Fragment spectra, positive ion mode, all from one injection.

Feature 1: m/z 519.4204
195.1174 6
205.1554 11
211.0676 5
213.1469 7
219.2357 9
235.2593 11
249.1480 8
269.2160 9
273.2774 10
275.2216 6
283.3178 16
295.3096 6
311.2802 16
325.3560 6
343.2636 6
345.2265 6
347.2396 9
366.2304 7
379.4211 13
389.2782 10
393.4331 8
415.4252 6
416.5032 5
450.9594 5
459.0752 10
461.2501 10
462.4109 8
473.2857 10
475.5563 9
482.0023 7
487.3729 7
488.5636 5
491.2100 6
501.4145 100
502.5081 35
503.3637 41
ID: Tentative composition C31H55N2O4+. It comes off at 86.4 min.

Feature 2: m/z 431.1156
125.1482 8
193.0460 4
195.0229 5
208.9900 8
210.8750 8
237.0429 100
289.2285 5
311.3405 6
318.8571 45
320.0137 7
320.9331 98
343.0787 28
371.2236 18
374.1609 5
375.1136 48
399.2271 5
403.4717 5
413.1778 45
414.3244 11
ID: Tentative composition C20H20ClN4O5+. It comes off at 86.6 min.

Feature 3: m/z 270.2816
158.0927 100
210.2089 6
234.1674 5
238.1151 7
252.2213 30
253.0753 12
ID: Tentative composition C17H36NO+. Some main peaks are unassigned, so the spectrum may be mixed. It comes off at 88.0 min.

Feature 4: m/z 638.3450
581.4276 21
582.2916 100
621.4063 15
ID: Ranked ion formulas (unconfirmed): C29H52NO14+ (53% of fragment height). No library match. It comes off at 88.3 min.

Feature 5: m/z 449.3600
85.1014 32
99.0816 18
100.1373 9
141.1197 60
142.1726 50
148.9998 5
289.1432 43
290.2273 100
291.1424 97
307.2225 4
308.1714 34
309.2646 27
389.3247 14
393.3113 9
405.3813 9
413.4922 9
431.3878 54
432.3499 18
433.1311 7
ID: By mass alone: 99.0816 C6H11O+, 85.1014 C6H13+. Formula: undetermined. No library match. It comes off at 88.5 min.

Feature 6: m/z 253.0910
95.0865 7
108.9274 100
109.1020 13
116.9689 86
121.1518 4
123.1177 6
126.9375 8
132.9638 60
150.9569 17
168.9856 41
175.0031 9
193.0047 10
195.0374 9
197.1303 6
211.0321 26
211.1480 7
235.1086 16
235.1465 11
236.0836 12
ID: By mass alone: 123.1177 C9H15+, 109.1020 C8H13+, 95.0865 C7H11+. Formula: undetermined. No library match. It comes off at 90.0 min.

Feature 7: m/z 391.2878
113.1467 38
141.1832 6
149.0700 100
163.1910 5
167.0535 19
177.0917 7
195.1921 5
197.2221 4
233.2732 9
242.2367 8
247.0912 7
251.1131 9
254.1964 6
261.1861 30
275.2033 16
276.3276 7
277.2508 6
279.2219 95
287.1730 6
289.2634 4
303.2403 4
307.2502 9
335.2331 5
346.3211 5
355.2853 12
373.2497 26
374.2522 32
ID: Tentative composition C24H39O4+. Some main peaks are unassigned, so the spectrum may be mixed. It comes off at 90.1 min.

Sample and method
Species: Mus musculus
MS platform: LTQ Orbitrap Velos
Preparation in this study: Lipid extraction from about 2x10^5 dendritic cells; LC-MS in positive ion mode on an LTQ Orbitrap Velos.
This injection: treatment: West Nile virus wild type (WNV-NY); time: 24 h; method: lipidomics, positive mode, LTQ Orbitrap Velos; material: dendritic cells
Study: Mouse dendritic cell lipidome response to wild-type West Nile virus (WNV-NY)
Tags: omics, proteomics, West Nile virus
Repository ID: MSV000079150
